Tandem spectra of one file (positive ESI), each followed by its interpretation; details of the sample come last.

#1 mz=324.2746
> [57.070, 8] (C4H9+)
> [59.050, 16] (C3H7O+)
> [74.097, 100]
> [98.060, 7]
> [110.061, 10]
> [114.092, 27]
> [117.092, 8] (C6H13O2+)
> [119.086, 5] (C9H11+)
> [131.118, 7]
> [152.107, 46] (C9H14NO+)
> [161.096, 4]
> [176.107, 14]
> [177.092, 4]
> [180.139, 6]
> [193.134, 5]
> [194.118, 51]
> [218.082, 3]
> [218.120, 3]
> [232.099, 4]
> [246.076, 3]
> [248.094, 4]
> [260.131, 5]
> [278.104, 4]
> [278.140, 4]
> [288.123, 4]
> [292.190, 3]
> [306.097, 6]
> [306.135, 8]
ID: Best ion formula, uncertain: C16H38NO5+. RT 224 s.

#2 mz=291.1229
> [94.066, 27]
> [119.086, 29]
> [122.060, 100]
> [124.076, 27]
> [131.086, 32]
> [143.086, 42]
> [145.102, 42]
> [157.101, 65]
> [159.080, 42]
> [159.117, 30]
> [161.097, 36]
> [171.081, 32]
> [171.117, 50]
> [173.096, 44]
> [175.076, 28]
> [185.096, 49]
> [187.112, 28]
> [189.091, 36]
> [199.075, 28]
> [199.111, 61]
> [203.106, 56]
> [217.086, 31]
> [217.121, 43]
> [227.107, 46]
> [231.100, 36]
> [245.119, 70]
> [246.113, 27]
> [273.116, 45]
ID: Losses from the precursor: CH2O2 to 245.119, CH2O2 + H2O to 227.107, C5H8O4 to 159.080. Low-mass fragments fit 159.117 C12H15+, 145.102 C11H13+, 143.086 C11H11+, 131.086 C10H11+, 124.076 C7H10NO+, 122.060 C7H8NO+, 119.086 C9H11+, 94.066 C6H8N+. No formula scored well. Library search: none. RT 224 s.

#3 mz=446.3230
> [57.071, 7] (C4H9+)
> [74.097, 66] (C4H12N+)
> [96.081, 2]
> [100.113, 6] (C6H14N+)
> [111.044, 5] (C6H7O2+)
> [112.076, 2]
> [114.092, 100] (C6H12NO+)
> [128.071, 4]
> [132.102, 2]
> [140.071, 3]
> [182.154, 11] (C11H20NO+)
> [210.149, 43] (C12H20NO2+)
> [214.145, 2]
> [224.128, 5]
> [227.177, 3]
> [228.160, 13] (C12H22NO3+)
> [242.139, 13] (C12H20NO4+)
> [245.186, 3]
> [337.212, 12]
> [355.223, 15]
> [373.233, 22]
ID: Tentatively O=C(O)CCCCCC(=O)NCCCCCCCCNC(=O)CCCCCC(=O)O or a related isomer (C22H40N2O6, [M+NH4]+). Class: Fatty Acyls. RT 231 s.

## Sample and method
Source given for the study: environmental samples
Mass spectrometer: Q Exactive HF
Preparation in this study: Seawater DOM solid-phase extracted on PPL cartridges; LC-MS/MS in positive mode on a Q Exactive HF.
Run details: method: LC-MS/MS positive mode, Q Exactive HF; material: seawater dissolved organic matter; setting: incubation experiment E3; extract: PPL solid-phase extraction
Data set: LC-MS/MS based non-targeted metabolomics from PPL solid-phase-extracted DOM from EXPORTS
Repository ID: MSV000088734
